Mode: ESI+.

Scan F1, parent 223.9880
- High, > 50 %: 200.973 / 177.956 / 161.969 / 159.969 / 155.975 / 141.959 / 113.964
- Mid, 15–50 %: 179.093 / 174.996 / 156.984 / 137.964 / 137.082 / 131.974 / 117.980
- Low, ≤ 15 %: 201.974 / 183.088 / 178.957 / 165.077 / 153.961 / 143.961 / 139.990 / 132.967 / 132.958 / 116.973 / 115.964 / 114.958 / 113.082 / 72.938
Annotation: Likely inorganic or metal-containing ion. (p = 0.80). Elutes at 5.7 min.

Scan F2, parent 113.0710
- High, > 50 %: 83.060 [C4H7N2+]
- Mid, 15–50 %: 89.002 / 71.061 [C3H7N2+] / 70.065 [C4H8N+] / 54.034 [C3H4N+]
- Low, ≤ 15 %: 113.071 [precursor] / 99.006 / 98.007 / 97.076 / 96.081 / 96.008 / 95.060 [C5H7N2+] / 91.001 / 90.948 / 90.001 / 85.076 [C4H9N2+] / 84.064 / 73.076 / 72.937 / 72.081 / 72.045 / 71.037 / 70.053 / 70.029 [C3H4NO+] / 68.050 [C4H6N+] / 60.045 [C2H6NO+] / 58.066 [C3H8N+] / 56.050 [C3H6N+]
Annotation: Likely formula C5H8N2O ([M+H]+, ion C5H9N2O+). (p = 0.77). Elutes at 5.7 min.

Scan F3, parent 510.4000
- High, > 50 %: 133.086 [C6H13O3+] / 89.060 [C4H9O2+] / 73.029 [C3H5O2+]
- Mid, 15–50 %: 283.174 [C12H27O7+] / 177.112 [C8H17O4+] / 87.044 [C4H7O2+] / 85.101 [C6H13+] / 71.086 [C5H11+] / 57.070 [C4H9+]
- Low, ≤ 15 %: 465.379 [C25H53O7+] / 447.347 / 339.289 / 311.175 / 239.152 / 230.067 / 205.110 / 195.126 / 184.076 / 165.093 / 145.088 / 134.091 / 118.088 / 104.107 / 99.118 [C7H15+] / 90.064 / 83.086 [C6H11+] / 69.071 [C5H9+] / 59.050 [C3H7O+]
Annotation: Likely formula C26H52O8 ([M+NH4]+, ion C26H56NO8+). (p = 0.87). Elutes at 5.7 min.
Ranked candidates for C26H52O8 [M+NH4]+: CCCCCCCCCCCCCC(=O)OCCOCCOCCOCCOCCOCCO, p=0.30; something else, p=0.70

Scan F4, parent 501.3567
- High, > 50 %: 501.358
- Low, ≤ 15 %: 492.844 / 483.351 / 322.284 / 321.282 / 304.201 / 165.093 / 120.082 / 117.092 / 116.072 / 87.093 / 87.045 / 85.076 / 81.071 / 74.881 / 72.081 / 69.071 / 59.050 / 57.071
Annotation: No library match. Formula: undetermined. Fragments with one fitting formula: 120.082 C8H10N+, 117.092 C6H13O2+, 87.093 C4H11N2+, 87.045 C4H7O2+, 85.076 C4H9N2+, 81.071 C6H9+, 72.081 C4H10N+, 69.071 C5H9+, 59.050 C3H7O+, 57.071 C4H9+. Elutes at 5.7 min.

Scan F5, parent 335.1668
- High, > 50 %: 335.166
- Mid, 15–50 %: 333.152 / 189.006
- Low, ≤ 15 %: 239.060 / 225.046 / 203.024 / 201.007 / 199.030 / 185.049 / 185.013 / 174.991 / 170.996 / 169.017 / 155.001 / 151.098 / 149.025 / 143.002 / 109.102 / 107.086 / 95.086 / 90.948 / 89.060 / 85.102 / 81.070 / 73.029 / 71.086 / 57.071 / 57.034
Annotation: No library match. Formula: undetermined. Fragments with one fitting formula: 109.102 C8H13+, 107.086 C8H11+, 95.086 C7H11+, 89.060 C4H9O2+, 85.102 C6H13+, 81.070 C6H9+, 73.029 C3H5O2+, 71.086 C5H11+, 57.071 C4H9+, 57.034 C3H5O+. Elutes at 5.7 min.

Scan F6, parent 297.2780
- High, > 50 %: 265.252 [C18H33O+] / 247.242 [C18H31+] / 149.132 [C11H17+] / 135.117 [C10H15+] / 121.101 [C9H13+] / 109.101 [C8H13+] / 97.101 [C7H13+] / 95.085 [C7H11+] / 83.086 [C6H11+] / 81.070 [C6H9+] / 71.086 [C5H11+] / 69.070 [C5H9+] / 57.070 [C4H9+]
- Mid, 15–50 %: 248.245 / 191.179 / 177.164 / 163.148 [C12H19+] / 139.112 [C9H15O+] / 125.096 [C8H13O+] / 123.117 [C9H15+] / 111.117 [C8H15+] / 111.080 [C7H11O+] / 107.085 [C8H11+] / 97.065 [C6H9O+] / 93.070 [C7H9+] / 85.101 [C6H13+] / 67.054 [C5H7+] / 55.055 [C4H7+]
Annotation: Tentatively the lipid FA 18:1 methyl ester (C19H36O2, [M+H]+). (p = 0.65). Elutes at 5.7 min.

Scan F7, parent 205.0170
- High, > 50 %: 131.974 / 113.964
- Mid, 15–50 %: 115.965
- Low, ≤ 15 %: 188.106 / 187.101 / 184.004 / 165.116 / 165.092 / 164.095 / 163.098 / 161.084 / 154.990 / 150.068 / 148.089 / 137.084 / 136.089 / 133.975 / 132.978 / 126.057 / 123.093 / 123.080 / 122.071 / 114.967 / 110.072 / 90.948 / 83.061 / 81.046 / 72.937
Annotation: Likely iron adduct ion: FeC7H9N4+. (p = 0.77). Elutes at 5.7 min.

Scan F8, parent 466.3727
- High, > 50 %: 239.149 [C10H23O6+] / 133.086 / 89.060 / 73.029 [C3H5O2+]
- Mid, 15–50 %: 85.101 [C6H13+] / 71.086 [C5H11+] / 57.070 [C4H9+]
- Low, ≤ 15 %: 447.353 / 422.362 / 421.352 [C23H49O6+] / 240.153 / 239.127 / 195.126 / 184.075 / 177.112 / 166.097 / 165.093 / 151.098 / 134.092 / 132.103 / 116.071 / 107.071 / 104.108 / 90.064 / 87.044 / 86.097 / 85.077 / 69.070
Annotation: Likely formula C24H48O7 ([M+NH4]+, ion C24H52NO7+). Class: Carboxylic acids and derivatives. A better scan would help confirm this. (p = 0.83). Elutes at 5.8 min.
Ranked candidates for C24H48O7 [M+NH4]+: CCCCCCCCCCCCCC(=O)OCCOCCOCCOCCOCCO, p=0.06; CCCCCCCCCCCCCOCCOCCOCCOCCOCCOC=O (in silico), p=0.05; CCCCCCCCCCCCOCCOCCOCCOCCOCCOC(C)=O, p=0.03; something else, p=0.86

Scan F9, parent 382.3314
- High, > 50 %: 118.086 [C5H12NO2+] / 72.081 [C4H10N+]
- Low, ≤ 15 %: 382.331 [precursor] / 336.325 / 265.253 / 149.132 / 135.117 / 132.102 / 123.117 / 121.101 / 119.090 / 109.101 / 107.086 / 100.076 / 97.101 / 95.085 / 93.070 / 87.044 [C4H7O2+] / 86.097 / 83.086 / 81.070 / 73.084 / 69.070 / 67.054 / 59.050 / 57.070 / 55.055 [C4H7+]
Annotation: Tentatively the lipid FA 18:1 amide of valine (C23H43NO3, [M+H]+). (p = 0.60). Elutes at 5.8 min.

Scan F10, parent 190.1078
- High, > 50 %: 149.082 [C7H9N4+]
- Mid, 15–50 %: 190.112 / 167.006 / 148.089 / 124.087 [C6H10N3+] / 108.056 [C5H6N3+] / 80.050 [C5H6N+] / 67.029 [C3H3N2+]
- Low, ≤ 15 %: 175.100 / 173.082 [C9H9N4+] / 163.098 [C8H11N4+] / 151.098 [C7H11N4+] / 150.105 / 150.091 [C7H10N4+•] / 148.998 / 148.076 / 123.966 / 122.071 [C6H8N3+] / 121.968 / 112.087 [C5H10N3+] / 111.079 / 110.071 [C5H8N3+] / 109.076 [C6H9N2+] / 108.904 / 107.060 [C6H7N2+] / 95.061 [C5H7N2+] / 83.061 [C4H7N2+] / 81.045 [C4H5N2+]
Annotation: Tentative composition C9H12N5+. (p = 0.66). Elutes at 5.8 min.

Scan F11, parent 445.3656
- High, > 50 %: 165.091 [C10H13O2+]
- Mid, 15–50 %: 69.070 [C5H9+]
- Low, ≤ 15 %: 428.361 / 427.357 [C29H47O2+] / 345.278 / 231.142 / 219.138 / 205.122 [C13H17O2+] / 203.146 / 203.107 [C13H15O2+] / 191.107 [C12H15O2+] / 189.130 / 189.091 / 177.091 [C11H13O2+] / 175.114 / 166.094 / 163.112 [C11H15O+] / 149.096 [C10H13O+] / 123.117 / 111.117 / 109.101 [C8H13+] / 97.101 [C7H13+] / 95.085 [C7H11+] / 83.086 [C6H11+] / 81.070 [C6H9+] / 71.086 / 57.070 [C4H9+] / 55.055
Annotation: Likely formula C29H48O3 ([M+H]+, ion C29H49O3+). (p = 0.85). Elutes at 5.8 min.
Ranked candidates for C29H48O3 [M+H]+: Cc1c(C)c2c(c(C)c1O)CC(=O)C(C)(CCCC(C)CCCC(C)CCCC(C)C)O2, p=0.17; Cc1c(C)c2c(c(C)c1O)CCC(C)(CCCC(C)CCCC(C)CCCC1(C)CO1)O2 (in silico), p=0.06; something else, p=0.77

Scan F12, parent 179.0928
- High, > 50 %: 137.082 [C6H9N4+]
- Mid, 15–50 %: 179.093 [precursor] / 95.060 [C5H7N2+]
- Low, ≤ 15 %: 161.082 / 157.974 / 139.988 / 139.098 / 138.102 / 138.086 / 138.066 / 136.087 [C7H10N3+] / 129.979 / 122.071 / 120.056 [C6H6N3+] / 119.049 / 116.972 / 112.087 / 111.968 / 111.092 / 110.071 [C5H8N3+] / 99.055 / 97.076 [C5H9N2+] / 96.056 [C4H6N3+] / 83.060 / 81.045 / 70.065 / 69.045 / 68.050 [C4H6N+]
Annotation: Likely formula C8H10N4O ([M+H]+, ion C8H11N4O+). (p = 0.85). Elutes at 5.8 min.

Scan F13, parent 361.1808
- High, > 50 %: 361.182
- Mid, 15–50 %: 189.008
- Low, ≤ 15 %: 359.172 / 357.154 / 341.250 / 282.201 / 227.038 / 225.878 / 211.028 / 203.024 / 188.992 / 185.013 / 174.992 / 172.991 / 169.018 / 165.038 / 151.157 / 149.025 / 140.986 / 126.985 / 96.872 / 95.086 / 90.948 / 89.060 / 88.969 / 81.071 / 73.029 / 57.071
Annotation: Likely iron adduct ion: FeC18H31N3O+. (p = 0.75). Elutes at 5.8 min.

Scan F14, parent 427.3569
- High, > 50 %: 165.091 [C10H13O2+]
- Mid, 15–50 %: 69.070 [C5H9+]
- Low, ≤ 15 %: 427.356 [precursor] / 231.138 / 219.138 / 206.126 / 205.122 [C13H17O2+] / 203.143 / 203.107 [C13H15O2+] / 191.107 [C12H15O2+] / 189.128 / 179.107 / 177.091 [C11H13O2+] / 175.112 / 166.094 / 163.112 [C11H15O+] / 149.096 [C10H13O+] / 137.096 / 123.117 / 111.117 / 109.101 / 97.101 [C7H13+] / 95.085 [C7H11+] / 83.086 [C6H11+] / 81.070 [C6H9+] / 71.086 / 57.070 [C4H9+] / 55.055 [C4H7+]
Annotation: Likely formula C29H46O2 ([M+H]+, ion C29H47O2+). (p = 0.84). Elutes at 5.8 min.
Ranked candidates for C29H46O2 [M+H]+: CC(C)=CCCC(C)=CCCC(C)CCCC1(C)CCc2c(C)c(O)c(C)c(C)c2O1, p=0.49; something else, p=0.51

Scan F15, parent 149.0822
- High, > 50 %: 67.029 [C3H3N2+]
- Low, ≤ 15 %: 149.082 [precursor] / 140.082 / 134.071 / 124.968 / 124.087 / 123.964 / 122.071 [C6H8N3+] / 111.079 / 110.084 / 110.072 / 109.076 [C6H9N2+] / 109.064 / 108.068 [C6H8N2+•] / 108.056 / 107.060 [C6H7N2+] / 104.053 / 95.060 / 91.054 / 85.040 / 83.060 / 82.065 / 81.045 / 69.045 / 68.050 / 68.033 / 66.034 / 56.050
Annotation: Likely formula C7H8N4 ([M+H]+, ion C7H9N4+). (p = 0.79). Elutes at 5.8 min.
Ranked candidates for C7H8N4 [M+H]+: (2,6-dimethylpyrimidin-4-yl)cyanamide, Cc1cc(NC#N)nc(C)n1, p=0.40; (4,6-Dimethylpyrimidin-2-yl)cyanamide, Cc1cc(C)nc(NC#N)n1, p=0.14; 5,7-dimethyl-[1,2,4]triazolo[1,5-a]pyrimidine, Cc1cc(C)n2ncnc2n1, p=0.10; something else, p=0.36

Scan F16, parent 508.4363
- High, > 50 %: 165.091 [C10H13O2+]
- Mid, 15–50 %: 428.361 / 427.357 [C29H47O2+]
- Low, ≤ 15 %: 492.407 [C30H54NO4+] / 345.285 / 283.175 / 231.141 / 205.126 / 203.110 / 191.107 [C12H15O2+] / 177.091 [C11H13O2+] / 166.094 / 163.114 / 149.098 / 133.086 / 111.118 / 109.102 / 97.101 [C7H13+] / 95.087 / 89.060 / 86.097 / 85.102 / 83.086 [C6H11+] / 81.071 / 73.029 [C3H5O2+] / 71.086 [C5H11+] / 69.070 [C5H9+] / 57.070 [C4H9+]
Annotation: Likely formula C31H54O4 ([M+NH4]+, ion C31H58NO4+). (p = 0.84). Elutes at 5.8 min.

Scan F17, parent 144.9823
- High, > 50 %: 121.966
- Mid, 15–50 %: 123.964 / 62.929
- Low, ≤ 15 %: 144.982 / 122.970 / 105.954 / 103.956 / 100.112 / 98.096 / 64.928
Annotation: Likely inorganic or metal-containing ion. (p = 0.80). Elutes at 5.8 min.

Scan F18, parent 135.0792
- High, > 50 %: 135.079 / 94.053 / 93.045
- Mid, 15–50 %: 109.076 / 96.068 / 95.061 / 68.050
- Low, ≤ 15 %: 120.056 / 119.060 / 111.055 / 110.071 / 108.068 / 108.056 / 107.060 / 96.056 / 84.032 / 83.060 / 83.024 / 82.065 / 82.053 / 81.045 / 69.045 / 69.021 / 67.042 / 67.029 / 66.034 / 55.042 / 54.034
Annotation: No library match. Formula: undetermined. Fragments with one fitting formula: 95.061 C5H7N2+, 68.050 C4H6N+. Elutes at 5.8 min.

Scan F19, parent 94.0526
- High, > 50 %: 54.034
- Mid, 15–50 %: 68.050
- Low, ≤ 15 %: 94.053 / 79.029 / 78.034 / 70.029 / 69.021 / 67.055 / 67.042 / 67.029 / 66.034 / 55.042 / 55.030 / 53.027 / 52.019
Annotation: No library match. Formula: undetermined. Fragments with one fitting formula: 66.034 C4H4N+, 54.034 C3H4N+, 52.019 C3H2N+. Elutes at 5.8 min.

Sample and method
Species: Mus musculus
Mass spectrometer: Q-Exactive
Preparation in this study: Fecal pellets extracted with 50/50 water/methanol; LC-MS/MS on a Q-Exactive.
Extract: 50/50 water/methanol
Time: collection 7
Material: feces
Latitude and longitude as deposited: 32.84 N, 117.26 W
Treatment: room air control
Medium: high-fat diet
Dose: 6 weeks
Setting: On counter
Genotype: LDLR knockout
Cage: 8
Title: Mouse Fecal Metabolites
